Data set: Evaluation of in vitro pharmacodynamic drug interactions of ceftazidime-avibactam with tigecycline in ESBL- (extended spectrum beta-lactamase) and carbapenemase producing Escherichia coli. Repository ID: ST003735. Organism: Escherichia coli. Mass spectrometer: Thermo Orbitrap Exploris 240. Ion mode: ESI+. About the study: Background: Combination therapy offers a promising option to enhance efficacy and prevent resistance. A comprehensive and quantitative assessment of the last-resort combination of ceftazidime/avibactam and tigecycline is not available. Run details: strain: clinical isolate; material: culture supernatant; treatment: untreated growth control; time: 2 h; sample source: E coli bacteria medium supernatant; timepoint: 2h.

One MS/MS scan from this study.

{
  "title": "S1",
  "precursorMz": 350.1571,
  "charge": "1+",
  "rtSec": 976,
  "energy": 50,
  "peakList": {"331.8888": 22,"255.7791": 17,"156.0769": [41, "C6H10N3O2+ (loss of C8H10N4O2)"],"122.0713": [41, "C6H8N3+"],"110.0709": [100, "C5H8N3+"],"101.0310": 24}
}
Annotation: Ion C14H20N7O4+, likely [M+H]+ of C14H19N7O4; structure open. Likely class: Carboxylic acids and derivatives. Estimated probability 0.86.
Possible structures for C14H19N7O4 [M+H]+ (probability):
- NCC(=O)NC(Cc1cnc[nH]1)C(=O)NC(Cc1cnc[nH]1)C(=O)O, p=0.21
- NC(Cc1cnc[nH]1)C(=O)NCC(=O)NC(Cc1cnc[nH]1)C(=O)O, p=0.21
- none of these, p=0.58
